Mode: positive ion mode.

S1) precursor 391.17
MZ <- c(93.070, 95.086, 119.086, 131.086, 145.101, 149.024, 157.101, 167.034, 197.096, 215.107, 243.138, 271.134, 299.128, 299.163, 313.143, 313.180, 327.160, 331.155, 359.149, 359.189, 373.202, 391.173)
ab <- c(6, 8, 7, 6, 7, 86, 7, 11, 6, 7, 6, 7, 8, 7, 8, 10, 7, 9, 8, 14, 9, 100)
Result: By mass alone: 157.101 C12H13+, 145.101 C11H13+, 131.086 C10H11+, 119.086 C9H11+, 95.086 C7H11+, 93.070 C7H9+. No formula scored well. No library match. Eluted at 564 s.

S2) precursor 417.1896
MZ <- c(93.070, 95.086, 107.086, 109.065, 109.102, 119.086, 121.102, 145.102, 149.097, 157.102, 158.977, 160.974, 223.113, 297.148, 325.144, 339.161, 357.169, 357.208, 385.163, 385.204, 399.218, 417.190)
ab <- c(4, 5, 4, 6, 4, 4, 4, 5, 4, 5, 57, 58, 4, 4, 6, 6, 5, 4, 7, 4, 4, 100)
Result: By mass alone: 157.102 C12H13+, 149.097 C10H13O+, 145.102 C11H13+, 121.102 C9H13+, 119.086 C9H11+, 109.102 C8H13+, 109.065 C7H9O+, 107.086 C8H11+, 95.086 C7H11+, 93.070 C7H9+. No formula scored well. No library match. Eluted at 567 s.

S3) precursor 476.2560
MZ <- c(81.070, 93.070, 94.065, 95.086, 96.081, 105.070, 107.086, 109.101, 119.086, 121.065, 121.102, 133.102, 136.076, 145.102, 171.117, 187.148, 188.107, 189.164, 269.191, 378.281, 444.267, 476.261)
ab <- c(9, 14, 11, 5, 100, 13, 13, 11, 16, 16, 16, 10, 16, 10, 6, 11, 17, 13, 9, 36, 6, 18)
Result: By mass alone: 171.117 C13H15+, 145.102 C11H13+, 133.102 C10H13+, 121.102 C9H13+, 121.065 C8H9O+, 119.086 C9H11+, 109.101 C8H13+, 107.086 C8H11+, 105.070 C8H9+, 96.081 C6H10N+, 95.086 C7H11+, 94.065 C6H8N+, 93.070 C7H9+, 81.070 C6H9+. No formula scored well. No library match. Eluted at 569 s.

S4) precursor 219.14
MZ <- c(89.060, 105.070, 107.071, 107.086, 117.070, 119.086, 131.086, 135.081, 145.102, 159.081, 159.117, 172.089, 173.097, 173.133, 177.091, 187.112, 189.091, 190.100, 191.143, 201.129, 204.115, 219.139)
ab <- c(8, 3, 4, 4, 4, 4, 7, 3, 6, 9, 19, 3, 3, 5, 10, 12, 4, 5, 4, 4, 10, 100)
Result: By mass alone: 173.133 C13H17+, 159.117 C12H15+, 145.102 C11H13+, 135.081 C9H11O+, 131.086 C10H11+, 119.086 C9H11+, 117.070 C9H9+, 107.086 C8H11+, 105.070 C8H9+, 89.060 C4H9O2+. No formula scored well. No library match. Eluted at 569 s.

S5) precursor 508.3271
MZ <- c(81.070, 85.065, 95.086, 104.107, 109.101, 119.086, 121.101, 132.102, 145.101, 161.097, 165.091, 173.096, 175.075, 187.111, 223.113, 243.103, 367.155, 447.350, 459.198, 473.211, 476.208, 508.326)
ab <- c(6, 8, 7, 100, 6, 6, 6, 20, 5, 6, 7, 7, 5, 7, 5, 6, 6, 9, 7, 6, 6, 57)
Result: By mass alone: 145.101 C11H13+, 132.102 C6H14NO2+, 121.101 C9H13+, 119.086 C9H11+, 109.101 C8H13+, 104.107 C5H14NO+, 95.086 C7H11+, 85.065 C5H9O+, 81.070 C6H9+. No formula scored well. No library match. Eluted at 569 s.

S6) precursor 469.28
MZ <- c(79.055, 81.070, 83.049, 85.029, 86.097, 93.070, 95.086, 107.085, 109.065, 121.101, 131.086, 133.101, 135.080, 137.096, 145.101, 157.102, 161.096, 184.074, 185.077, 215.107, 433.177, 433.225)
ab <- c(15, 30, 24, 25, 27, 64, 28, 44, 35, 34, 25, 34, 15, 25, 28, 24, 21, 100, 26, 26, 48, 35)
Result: By mass alone: 157.102 C12H13+, 145.101 C11H13+, 137.096 C9H13O+, 133.101 C10H13+, 131.086 C10H11+, 121.101 C9H13+, 109.065 C7H9O+, 107.085 C8H11+, 95.086 C7H11+, 93.070 C7H9+, 86.097 C5H12N+, 85.029 C4H5O2+, 83.049 C5H7O+, 81.070 C6H9+, 79.055 C6H7+. No formula scored well. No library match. Eluted at 571 s.

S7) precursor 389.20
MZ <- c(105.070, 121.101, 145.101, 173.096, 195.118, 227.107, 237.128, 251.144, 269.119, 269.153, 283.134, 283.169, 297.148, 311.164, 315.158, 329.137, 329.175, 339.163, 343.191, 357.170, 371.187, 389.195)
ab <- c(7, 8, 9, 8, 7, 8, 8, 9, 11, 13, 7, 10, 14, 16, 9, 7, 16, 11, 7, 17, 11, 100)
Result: Likely calcium adduct ion: CaC18H36NO3Cl+. Estimated probability 0.51. Eluted at 572 s.

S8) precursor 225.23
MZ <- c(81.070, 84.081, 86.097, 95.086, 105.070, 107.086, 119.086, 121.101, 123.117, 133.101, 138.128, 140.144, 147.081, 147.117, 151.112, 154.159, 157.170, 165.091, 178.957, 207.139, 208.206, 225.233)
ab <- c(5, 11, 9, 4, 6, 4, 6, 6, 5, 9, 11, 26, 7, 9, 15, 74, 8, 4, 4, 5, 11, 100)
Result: No formula scored well. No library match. Eluted at 573 s.

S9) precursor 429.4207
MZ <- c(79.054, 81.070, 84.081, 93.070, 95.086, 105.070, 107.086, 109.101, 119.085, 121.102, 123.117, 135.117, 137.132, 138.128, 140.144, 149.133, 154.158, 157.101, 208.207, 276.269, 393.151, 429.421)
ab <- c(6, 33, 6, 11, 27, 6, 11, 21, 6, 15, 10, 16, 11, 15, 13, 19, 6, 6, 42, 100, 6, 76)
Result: By mass alone: 157.101 C12H13+, 149.133 C11H17+, 140.144 C9H18N+, 138.128 C9H16N+, 137.132 C10H17+, 135.117 C10H15+, 123.117 C9H15+, 121.102 C9H13+, 119.085 C9H11+, 109.101 C8H13+, 107.086 C8H11+, 105.070 C8H9+, 95.086 C7H11+, 93.070 C7H9+, 84.081 C5H10N+, 81.070 C6H9+, 79.054 C6H7+. No formula scored well. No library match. Eluted at 573 s.

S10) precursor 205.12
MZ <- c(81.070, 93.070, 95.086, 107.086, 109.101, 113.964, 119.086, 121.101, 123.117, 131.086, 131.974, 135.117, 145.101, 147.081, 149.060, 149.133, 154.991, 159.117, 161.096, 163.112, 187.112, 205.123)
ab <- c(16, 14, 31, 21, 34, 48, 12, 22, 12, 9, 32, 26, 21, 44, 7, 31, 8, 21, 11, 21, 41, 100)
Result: By mass alone: 163.112 C11H15O+, 149.133 C11H17+, 135.117 C10H15+, 131.086 C10H11+, 123.117 C9H15+, 121.101 C9H13+, 109.101 C8H13+, 107.086 C8H11+, 95.086 C7H11+, 93.070 C7H9+, 81.070 C6H9+. No formula scored well. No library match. Eluted at 574 s.

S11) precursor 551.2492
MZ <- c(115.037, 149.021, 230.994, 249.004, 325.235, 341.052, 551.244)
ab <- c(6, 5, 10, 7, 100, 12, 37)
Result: No formula scored well. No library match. Eluted at 576 s.

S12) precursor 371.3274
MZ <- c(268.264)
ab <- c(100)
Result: No formula scored well. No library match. Eluted at 577 s.

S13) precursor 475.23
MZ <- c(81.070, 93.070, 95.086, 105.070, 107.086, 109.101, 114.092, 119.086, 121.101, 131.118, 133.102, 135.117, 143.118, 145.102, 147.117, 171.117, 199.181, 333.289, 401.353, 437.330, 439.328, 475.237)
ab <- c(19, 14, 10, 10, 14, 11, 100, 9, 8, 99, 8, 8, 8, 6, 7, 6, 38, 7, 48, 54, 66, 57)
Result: By mass alone: 171.117 C13H15+, 147.117 C11H15+, 143.118 C7H15N2O+, 135.117 C10H15+, 133.102 C10H13+, 131.118 C6H15N2O+, 121.101 C9H13+, 119.086 C9H11+, 114.092 C6H12NO+, 109.101 C8H13+, 107.086 C8H11+, 105.070 C8H9+, 95.086 C7H11+, 93.070 C7H9+, 81.070 C6H9+. No formula scored well. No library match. Eluted at 578 s.

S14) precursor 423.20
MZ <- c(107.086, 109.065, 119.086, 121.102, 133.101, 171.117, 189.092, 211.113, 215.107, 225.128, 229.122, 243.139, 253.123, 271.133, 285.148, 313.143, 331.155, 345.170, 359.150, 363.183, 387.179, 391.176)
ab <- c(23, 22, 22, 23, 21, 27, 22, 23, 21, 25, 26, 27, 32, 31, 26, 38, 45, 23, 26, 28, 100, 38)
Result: By mass alone: 171.117 C13H15+, 133.101 C10H13+, 121.102 C9H13+, 119.086 C9H11+, 109.065 C7H9O+, 107.086 C8H11+. No formula scored well. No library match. Eluted at 579 s.

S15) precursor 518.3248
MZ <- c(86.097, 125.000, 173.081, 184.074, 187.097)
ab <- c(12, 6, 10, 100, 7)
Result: By mass alone: 173.081 C8H13O4+, 86.097 C5H12N+. No formula scored well. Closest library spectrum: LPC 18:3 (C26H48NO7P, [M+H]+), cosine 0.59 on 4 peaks; too weak to name it. Eluted at 580 s.

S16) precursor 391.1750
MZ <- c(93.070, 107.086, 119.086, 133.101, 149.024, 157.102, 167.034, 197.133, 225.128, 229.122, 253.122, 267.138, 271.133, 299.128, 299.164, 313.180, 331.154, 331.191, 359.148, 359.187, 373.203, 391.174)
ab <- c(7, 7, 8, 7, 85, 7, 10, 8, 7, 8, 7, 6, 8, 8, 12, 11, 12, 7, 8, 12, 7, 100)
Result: By mass alone: 157.102 C12H13+, 133.101 C10H13+, 119.086 C9H11+, 107.086 C8H11+, 93.070 C7H9+. No formula scored well. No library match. Eluted at 580 s.

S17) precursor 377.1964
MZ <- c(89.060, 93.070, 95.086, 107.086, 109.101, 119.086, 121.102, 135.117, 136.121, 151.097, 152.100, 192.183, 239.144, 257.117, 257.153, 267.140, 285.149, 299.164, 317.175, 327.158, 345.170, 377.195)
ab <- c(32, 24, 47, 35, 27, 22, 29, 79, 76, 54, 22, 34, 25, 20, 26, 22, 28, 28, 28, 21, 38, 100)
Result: By mass alone: 151.097 C6H15O4+, 135.117 C10H15+, 121.102 C9H13+, 119.086 C9H11+, 109.101 C8H13+, 107.086 C8H11+, 95.086 C7H11+, 93.070 C7H9+, 89.060 C4H9O2+. No formula scored well. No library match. Eluted at 581 s.

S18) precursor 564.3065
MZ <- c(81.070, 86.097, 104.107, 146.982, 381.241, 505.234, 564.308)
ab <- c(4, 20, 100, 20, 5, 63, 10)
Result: By mass alone: 104.107 C5H14NO+, 86.097 C5H12N+. No formula scored well. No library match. Eluted at 586 s.

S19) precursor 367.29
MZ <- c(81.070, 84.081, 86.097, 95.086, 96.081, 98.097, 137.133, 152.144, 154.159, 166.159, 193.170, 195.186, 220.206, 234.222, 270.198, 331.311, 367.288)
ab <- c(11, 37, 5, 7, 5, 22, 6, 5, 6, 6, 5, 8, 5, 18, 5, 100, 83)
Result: By mass alone: 166.159 C11H20N+, 154.159 C10H20N+, 137.133 C10H17+, 98.097 C6H12N+, 95.086 C7H11+, 86.097 C5H12N+, 84.081 C5H10N+, 81.070 C6H9+. No formula scored well. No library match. Eluted at 588 s.

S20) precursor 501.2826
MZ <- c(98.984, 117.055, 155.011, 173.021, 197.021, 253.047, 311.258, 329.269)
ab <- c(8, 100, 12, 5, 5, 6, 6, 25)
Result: By mass alone: 117.055 C5H9O3+. No formula scored well. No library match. Eluted at 588 s.

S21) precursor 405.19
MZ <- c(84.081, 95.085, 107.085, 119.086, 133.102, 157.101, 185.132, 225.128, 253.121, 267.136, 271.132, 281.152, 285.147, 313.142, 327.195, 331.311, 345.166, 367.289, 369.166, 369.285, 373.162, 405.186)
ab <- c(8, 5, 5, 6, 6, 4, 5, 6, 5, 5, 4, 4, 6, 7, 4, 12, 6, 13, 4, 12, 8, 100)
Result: By mass alone: 157.101 C12H13+, 133.102 C10H13+, 119.086 C9H11+, 107.085 C8H11+, 95.085 C7H11+, 84.081 C5H10N+. No formula scored well. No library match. Eluted at 590 s.

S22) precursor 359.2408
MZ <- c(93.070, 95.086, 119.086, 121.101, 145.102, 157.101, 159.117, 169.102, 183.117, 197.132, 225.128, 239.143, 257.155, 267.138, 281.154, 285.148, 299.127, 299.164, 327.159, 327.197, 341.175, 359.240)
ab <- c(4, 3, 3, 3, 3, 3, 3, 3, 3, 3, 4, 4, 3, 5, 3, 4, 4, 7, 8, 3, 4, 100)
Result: By mass alone: 169.102 C13H13+, 159.117 C12H15+, 157.101 C12H13+, 145.102 C11H13+, 121.101 C9H13+, 119.086 C9H11+, 95.086 C7H11+, 93.070 C7H9+. No formula scored well. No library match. Eluted at 591 s.

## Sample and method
Source given for the study: environmental samples
MS platform: Q Exactive
Sample metadata: extract: PPL solid-phase extraction, methanol elution; method: C18 reverse phase, positive ESI, Q Exactive; material: seawater dissolved organic matter
Study: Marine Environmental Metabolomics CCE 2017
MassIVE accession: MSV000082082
